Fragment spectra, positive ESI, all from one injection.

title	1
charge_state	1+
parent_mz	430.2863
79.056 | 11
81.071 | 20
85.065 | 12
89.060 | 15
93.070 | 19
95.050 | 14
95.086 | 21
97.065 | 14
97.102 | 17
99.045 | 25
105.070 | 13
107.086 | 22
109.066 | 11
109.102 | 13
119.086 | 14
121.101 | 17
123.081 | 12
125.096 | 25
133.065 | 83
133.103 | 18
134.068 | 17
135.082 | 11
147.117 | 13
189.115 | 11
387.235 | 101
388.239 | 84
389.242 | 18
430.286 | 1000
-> By mass alone: 147.117 C11H15+, 125.096 C8H13O+, 123.081 C8H11O+, 121.101 C9H13+, 119.086 C9H11+, 109.102 C8H13+, 107.086 C8H11+, 105.070 C8H9+, 99.045 C5H7O2+, 97.102 C7H13+, 97.065 C6H9O+, 95.086 C7H11+, 95.050 C6H7O+, 93.070 C7H9+, 89.060 C4H9O2+, 85.065 C5H9O+, 81.071 C6H9+. Commonly read as 89.060 (polyethylene glycol unit), though other structures fit. It comes off at 274 s.

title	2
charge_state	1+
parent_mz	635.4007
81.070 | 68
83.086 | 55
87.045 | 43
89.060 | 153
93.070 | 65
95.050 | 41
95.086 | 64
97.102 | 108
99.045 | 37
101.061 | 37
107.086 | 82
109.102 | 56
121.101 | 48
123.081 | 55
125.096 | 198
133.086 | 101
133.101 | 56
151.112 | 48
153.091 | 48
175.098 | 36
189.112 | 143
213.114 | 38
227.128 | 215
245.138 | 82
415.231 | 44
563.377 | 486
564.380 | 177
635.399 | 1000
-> By mass alone: 151.112 C10H15O+, 133.101 C10H13+, 133.086 C6H13O3+, 125.096 C8H13O+, 123.081 C8H11O+, 121.101 C9H13+, 109.102 C8H13+, 107.086 C8H11+, 97.102 C7H13+, 95.086 C7H11+, 95.050 C6H7O+, 93.070 C7H9+, 89.060 C4H9O2+, 87.045 C4H7O2+, 83.086 C6H11+, 81.070 C6H9+. Commonly read as 133.086 (polyethylene glycol unit), 89.060 (polyethylene glycol unit), though other structures fit. It comes off at 276 s.

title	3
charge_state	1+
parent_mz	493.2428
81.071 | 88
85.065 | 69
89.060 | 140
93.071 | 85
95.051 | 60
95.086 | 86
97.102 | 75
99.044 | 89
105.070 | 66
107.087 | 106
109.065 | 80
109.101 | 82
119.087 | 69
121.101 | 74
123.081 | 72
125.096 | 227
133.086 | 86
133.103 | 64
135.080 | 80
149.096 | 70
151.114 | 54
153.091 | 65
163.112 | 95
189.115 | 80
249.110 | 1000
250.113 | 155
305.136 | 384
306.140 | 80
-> By mass alone: 163.112 C11H15O+, 135.080 C9H11O+, 133.086 C6H13O3+, 125.096 C8H13O+, 123.081 C8H11O+, 121.101 C9H13+, 109.101 C8H13+, 109.065 C7H9O+, 105.070 C8H9+, 99.044 C5H7O2+, 97.102 C7H13+, 95.086 C7H11+, 89.060 C4H9O2+, 85.065 C5H9O+. It comes off at 263 s.

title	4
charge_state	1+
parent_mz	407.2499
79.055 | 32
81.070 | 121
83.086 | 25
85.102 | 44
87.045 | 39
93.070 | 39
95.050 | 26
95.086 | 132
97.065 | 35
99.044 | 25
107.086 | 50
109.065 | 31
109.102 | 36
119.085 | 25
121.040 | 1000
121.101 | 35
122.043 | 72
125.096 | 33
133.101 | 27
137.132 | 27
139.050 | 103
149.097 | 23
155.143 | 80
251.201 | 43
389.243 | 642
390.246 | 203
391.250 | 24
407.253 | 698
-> By mass alone: 139.050 C6H7N2O2+, 95.086 C7H11+, 81.070 C6H9+. It comes off at 285 s.

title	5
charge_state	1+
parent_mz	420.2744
81.071 | 67 (C6H9+)
83.086 | 35
93.070 | 30
95.086 | 95 (C7H11+)
97.101 | 30
107.050 | 36
107.086 | 47 (C8H11+)
109.065 | 30
109.101 | 55 (C8H13+)
111.081 | 34
121.040 | 141
121.102 | 35
123.081 | 31
125.096 | 41 (C8H13O+)
133.101 | 33
135.081 | 739 (C9H11O+)
135.116 | 29
136.084 | 80
149.096 | 29
175.112 | 248 (C12H15O+)
176.116 | 38
193.122 | 1000 (C12H17O2+)
194.126 | 152
251.164 | 231 (C15H23O3+ (loss of C9H15NO2))
252.168 | 42
309.184 | 41 (C21H25O2+ (loss of C3H13NO3))
353.137 | 32
403.257 | 93
-> Tentatively CC(O)COc1ccc(C(C)(C)c2ccc(OCC(C)OCC(C)O)cc2)cc1 or a related isomer (C24H34O5, [M+NH4]+). Likely class: Benzene and substituted derivatives. It comes off at 296 s.
Structure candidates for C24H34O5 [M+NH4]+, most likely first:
- CC(O)COc1ccc(C(C)(C)c2ccc(OCC(C)OCC(C)O)cc2)cc1, p=0.39
- other, p=0.61

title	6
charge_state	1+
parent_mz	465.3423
81.070 | 365 (C6H9+)
89.060 | 164 (C4H9O2+)
93.070 | 167 (C7H9+)
95.086 | 232 (C7H11+)
97.065 | 182 (C6H9O+)
99.044 | 206 (C5H7O2+)
99.081 | 508 (C6H11O+)
105.070 | 113 (C8H9+)
107.087 | 237
109.066 | 135
109.103 | 164
115.076 | 476 (C6H11O2+)
117.091 | 224 (C6H13O2+)
119.086 | 113 (C9H11+)
121.101 | 162 (C9H13+)
123.081 | 119 (C8H11O+)
125.096 | 190 (C8H13O+)
133.101 | 126 (C10H13+)
145.101 | 123 (C11H13+)
147.117 | 119 (C11H15+)
149.096 | 106 (C10H13O+)
157.122 | 1000 (C9H17O2+)
171.081 | 105 (C12H11O+)
201.091 | 126 (C13H13O2+)
203.107 | 384 (C13H15O2+)
207.065 | 194
219.101 | 165 (C13H15O3+)
447.349 | 159
-> Tentative composition C24H49O8+. It comes off at 294 s.

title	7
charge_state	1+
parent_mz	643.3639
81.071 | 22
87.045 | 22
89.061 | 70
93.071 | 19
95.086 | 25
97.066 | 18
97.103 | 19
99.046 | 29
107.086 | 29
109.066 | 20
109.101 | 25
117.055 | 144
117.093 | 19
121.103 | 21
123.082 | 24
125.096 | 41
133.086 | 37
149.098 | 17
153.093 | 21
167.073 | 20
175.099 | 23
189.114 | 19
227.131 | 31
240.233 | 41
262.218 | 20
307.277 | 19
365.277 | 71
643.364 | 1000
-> By mass alone: 133.086 C6H13O3+, 125.096 C8H13O+, 117.055 C5H9O3+, 109.101 C8H13+, 107.086 C8H11+, 95.086 C7H11+, 87.045 C4H7O2+, 81.071 C6H9+. Commonly read as 133.086 (polyethylene glycol unit), though other structures fit. It comes off at 259 s.

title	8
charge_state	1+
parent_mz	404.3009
79.055 | 258 (C6H7+)
81.071 | 509 (C6H9+)
83.086 | 174 (C6H11+)
91.055 | 231 (C7H7+)
93.070 | 427 (C7H9+)
95.086 | 729 (C7H11+)
97.102 | 207 (C7H13+)
99.081 | 236 (C6H11O+)
105.070 | 219 (C8H9+)
107.086 | 343 (C8H11+)
109.102 | 249 (C8H13+)
113.096 | 334 (C7H13O+)
119.086 | 234 (C9H11+)
121.101 | 616 (C9H13+)
125.096 | 228 (C8H13O+)
133.101 | 244 (C10H13+)
135.117 | 200 (C10H15+)
139.112 | 366 (C9H15O+)
147.117 | 344 (C11H15+)
149.096 | 249 (C10H13O+)
151.112 | 209 (C10H15O+)
161.133 | 180 (C12H17+)
165.127 | 362 (C11H17O+)
193.123 | 187 (C12H17O2+)
259.205 | 196 (C18H27O+ (loss of C3H15NO5))
277.216 | 1000 (C18H29O2+ (loss of C3H13NO4))
278.219 | 229
295.227 | 286 (C18H31O3+ (loss of C3H11NO3))
-> Tentatively the lipid MG 18:2;O2 (C21H38O6, [M+NH4]+). It comes off at 290 s.

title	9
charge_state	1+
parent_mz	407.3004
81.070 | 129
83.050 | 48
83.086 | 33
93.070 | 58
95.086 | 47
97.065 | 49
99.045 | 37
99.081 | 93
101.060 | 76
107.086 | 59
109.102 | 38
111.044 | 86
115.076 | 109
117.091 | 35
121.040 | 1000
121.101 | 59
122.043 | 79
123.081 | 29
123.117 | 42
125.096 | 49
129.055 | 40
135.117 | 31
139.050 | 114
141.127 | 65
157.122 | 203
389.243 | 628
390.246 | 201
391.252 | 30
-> Tentative composition C21H43O7+. A better scan would help confirm this. Some main peaks are unassigned, so the spectrum may be mixed. It comes off at 274 s.

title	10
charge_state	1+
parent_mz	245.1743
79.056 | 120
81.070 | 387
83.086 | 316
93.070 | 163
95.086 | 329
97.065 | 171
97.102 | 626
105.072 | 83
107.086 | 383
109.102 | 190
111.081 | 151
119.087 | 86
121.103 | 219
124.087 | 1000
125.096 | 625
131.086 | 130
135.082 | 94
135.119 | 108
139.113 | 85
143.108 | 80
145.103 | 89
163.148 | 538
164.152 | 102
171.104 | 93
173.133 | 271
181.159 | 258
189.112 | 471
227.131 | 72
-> Precursor loses C4H8 to 189.112, CH2O2 + H2O to 181.159. By mass alone: 125.096 C8H13O+, 124.087 C6H10N3+, 111.081 C7H11O+, 109.102 C8H13+, 97.102 C7H13+, 97.065 C6H9O+, 95.086 C7H11+, 83.086 C6H11+, 81.070 C6H9+. It comes off at 260 s.

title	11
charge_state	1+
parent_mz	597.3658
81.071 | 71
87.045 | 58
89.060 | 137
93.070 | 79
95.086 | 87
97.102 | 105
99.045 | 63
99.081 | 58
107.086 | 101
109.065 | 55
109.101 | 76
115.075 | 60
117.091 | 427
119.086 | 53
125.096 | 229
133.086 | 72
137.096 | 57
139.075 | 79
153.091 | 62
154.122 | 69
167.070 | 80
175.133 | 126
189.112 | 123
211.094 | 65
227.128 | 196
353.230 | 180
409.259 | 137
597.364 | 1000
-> By mass alone: 137.096 C9H13O+, 133.086 C6H13O3+, 125.096 C8H13O+, 119.086 C9H11+, 117.091 C6H13O2+, 115.075 C6H11O2+, 109.101 C8H13+, 109.065 C7H9O+, 107.086 C8H11+, 99.081 C6H11O+, 99.045 C5H7O2+, 97.102 C7H13+, 95.086 C7H11+, 93.070 C7H9+, 89.060 C4H9O2+, 87.045 C4H7O2+, 81.071 C6H9+. Commonly read as 133.086 (polyethylene glycol unit), 89.060 (polyethylene glycol unit), though other structures fit. It comes off at 269 s.

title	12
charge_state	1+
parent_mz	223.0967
81.070 | 12
93.071 | 15
95.050 | 12
95.086 | 15
107.086 | 14
121.101 | 13
125.060 | 15
137.096 | 12
149.023 | 1000 (C8H5O3+ (loss of C4H10O))
149.096 | 10
150.027 | 109
155.974 | 12
165.091 | 11
167.034 | 12
177.055 | 244 (C10H9O3+ (loss of C2H6O))
178.058 | 30
183.101 | 11
200.973 | 11
207.138 | 12
-> Likely Diethyl phthalate, CCOC(=O)c1ccccc1C(=O)OCC (C12H14O4, [M+H]+). It comes off at 267 s.
Structure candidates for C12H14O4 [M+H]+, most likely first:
- Diethyl phthalate, CCOC(=O)c1ccccc1C(=O)OCC, p=0.85
- other, p=0.15

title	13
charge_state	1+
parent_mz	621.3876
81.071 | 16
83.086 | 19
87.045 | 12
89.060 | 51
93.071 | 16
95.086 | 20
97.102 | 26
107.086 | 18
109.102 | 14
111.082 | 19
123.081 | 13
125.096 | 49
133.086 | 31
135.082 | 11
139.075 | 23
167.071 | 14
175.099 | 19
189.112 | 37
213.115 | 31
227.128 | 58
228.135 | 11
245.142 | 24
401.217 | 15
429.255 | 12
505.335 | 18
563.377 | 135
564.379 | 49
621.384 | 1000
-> By mass alone: 133.086 C6H13O3+, 125.096 C8H13O+, 123.081 C8H11O+, 109.102 C8H13+, 107.086 C8H11+, 97.102 C7H13+, 95.086 C7H11+, 89.060 C4H9O2+, 83.086 C6H11+. Commonly read as 133.086 (polyethylene glycol unit), 89.060 (polyethylene glycol unit), though other structures fit. It comes off at 260 s.

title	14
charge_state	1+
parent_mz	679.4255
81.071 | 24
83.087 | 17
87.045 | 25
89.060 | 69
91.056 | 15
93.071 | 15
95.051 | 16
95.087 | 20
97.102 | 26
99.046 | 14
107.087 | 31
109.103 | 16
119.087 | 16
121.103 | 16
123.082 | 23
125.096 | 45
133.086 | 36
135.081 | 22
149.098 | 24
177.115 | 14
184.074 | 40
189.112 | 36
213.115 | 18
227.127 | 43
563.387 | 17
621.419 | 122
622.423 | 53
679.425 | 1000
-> By mass alone: 135.081 C9H11O+, 133.086 C6H13O3+, 125.096 C8H13O+, 97.102 C7H13+, 89.060 C4H9O2+, 87.045 C4H7O2+. Commonly read as 133.086 (polyethylene glycol unit), 89.060 (polyethylene glycol unit), though other structures fit. It comes off at 277 s.

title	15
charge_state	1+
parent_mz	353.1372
81.070 | 97 (C6H9+)
83.086 | 38 (C6H11+)
93.070 | 74 (C7H9+)
95.051 | 31
95.086 | 113 (C7H11+)
97.065 | 32 (C6H9O+)
99.045 | 30 (C5H7O2+)
100.112 | 55
103.076 | 97 (C5H11O2+)
105.070 | 30 (C8H9+)
107.087 | 76
109.065 | 33 (C7H9O+)
109.101 | 87 (C8H13+)
111.081 | 40 (C7H11O+)
119.086 | 43 (C9H11+)
121.103 | 65
123.082 | 30
125.096 | 45 (C8H13O+)
133.101 | 40 (C10H13+)
135.117 | 44 (C10H15+)
147.117 | 32 (C11H15+)
149.096 | 31 (C10H13O+)
151.114 | 30
154.125 | 56
167.107 | 46 (C10H15O2+ (loss of C9H7NaO3))
311.126 | 31 (C17H20NaO4+ (loss of C2H2O))
319.232 | 30
353.137 | 1000 (precursor)
-> Tentative composition C19H22NaO5+. It comes off at 297 s.

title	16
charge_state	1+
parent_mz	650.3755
81.070 | 81 (C6H9+)
83.086 | 109 (C6H11+)
87.045 | 112 (C4H7O2+)
89.060 | 444 (C4H9O2+)
95.086 | 81 (C7H11+)
97.102 | 335 (C7H13+)
107.086 | 148 (C8H11+)
109.102 | 234 (C8H13+)
125.096 | 488 (C8H13O+)
133.086 | 197 (C6H13O3+)
135.081 | 81 (C9H11O+)
155.109 | 87
171.101 | 141 (C9H15O3+)
173.117 | 160 (C9H17O3+)
184.073 | 112 (C9H12O4+•)
189.112 | 616 (C9H17O4+)
227.128 | 1000 (C12H19O4+)
228.131 | 158
245.142 | 116 (C15H19NO2+•)
335.183 | 150
397.222 | 192 (C21H33O7+)
399.238 | 192 (C21H35O7+)
415.232 | 208 (C21H35O8+)
427.232 | 258
445.244 | 321 (C22H37O9+)
446.246 | 102
569.333 | 185 (C30H49O10+ (loss of CH7NO3))
615.339 | 97 (C31H51O12+ (loss of H2O + NH3))
-> Tentative composition C31H56NO13+. It comes off at 283 s.

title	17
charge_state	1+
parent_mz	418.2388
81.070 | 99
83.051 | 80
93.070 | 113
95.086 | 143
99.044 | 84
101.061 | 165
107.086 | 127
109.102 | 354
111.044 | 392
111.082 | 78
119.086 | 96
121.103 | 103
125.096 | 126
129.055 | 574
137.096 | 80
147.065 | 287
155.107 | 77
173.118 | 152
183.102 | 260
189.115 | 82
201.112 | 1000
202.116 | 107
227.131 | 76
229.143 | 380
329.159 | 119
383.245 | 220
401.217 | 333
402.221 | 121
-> Tentative formulas, best first: C24H33FNO4+ 0.08. By mass alone: 173.118 C9H17O3+, 155.107 C9H15O2+, 137.096 C9H13O+, 129.055 C6H9O3+, 125.096 C8H13O+, 119.086 C9H11+, 111.044 C6H7O2+, 109.102 C8H13+, 107.086 C8H11+, 99.044 C5H7O2+, 95.086 C7H11+, 93.070 C7H9+, 81.070 C6H9+. It comes off at 288 s.

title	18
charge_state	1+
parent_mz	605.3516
81.070 | 285 (C6H9+)
83.086 | 301 (C6H11+)
89.060 | 783 (C4H9O2+)
95.086 | 257 (C7H11+)
97.102 | 591 (C7H13+)
107.086 | 320 (C8H11+)
109.102 | 406 (C8H13+)
111.082 | 178
119.087 | 163
123.081 | 272 (C8H11O+)
125.096 | 1000 (C8H13O+)
133.086 | 399 (C6H13O3+)
135.082 | 172
143.107 | 170 (C8H15O2+)
153.091 | 195 (C9H13O2+)
155.107 | 215 (C9H15O2+)
170.071 | 243
171.102 | 206 (C9H15O3+)
173.118 | 424 (C9H17O3+)
189.112 | 936 (C9H17O4+)
213.112 | 217 (C11H17O4+)
227.128 | 979 (C12H19O4+)
245.138 | 393 (C12H21O5+)
295.109 | 177
369.227 | 282 (C20H33O6+)
387.238 | 286 (C20H35O7+)
417.251 | 186 (C21H37O8+ (loss of C9H16O4))
445.243 | 292 (C22H37O9+ (loss of C8H16O3))
-> Tentative composition C30H53O12+. It comes off at 277 s.

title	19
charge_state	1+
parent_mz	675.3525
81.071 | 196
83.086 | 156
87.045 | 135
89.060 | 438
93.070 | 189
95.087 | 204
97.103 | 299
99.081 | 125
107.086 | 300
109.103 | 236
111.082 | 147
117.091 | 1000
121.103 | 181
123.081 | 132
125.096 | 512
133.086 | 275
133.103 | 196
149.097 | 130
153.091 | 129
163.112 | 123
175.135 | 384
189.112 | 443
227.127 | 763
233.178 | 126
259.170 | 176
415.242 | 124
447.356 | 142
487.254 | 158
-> By mass alone: 163.112 C11H15O+, 149.097 C10H13O+, 133.086 C6H13O3+, 125.096 C8H13O+, 123.081 C8H11O+, 117.091 C6H13O2+, 107.086 C8H11+, 99.081 C6H11O+, 93.070 C7H9+, 89.060 C4H9O2+, 83.086 C6H11+, 81.071 C6H9+. Commonly read as 133.086 (polyethylene glycol unit), 89.060 (polyethylene glycol unit), though other structures fit. It comes off at 284 s.

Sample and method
Listed for the study as a whole: Homo sapiens, environmental samples
Instrument: Orbitrap (Q-Exactive)
Study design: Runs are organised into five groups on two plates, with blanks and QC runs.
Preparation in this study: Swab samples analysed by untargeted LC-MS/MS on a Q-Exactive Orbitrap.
This injection: material: swab
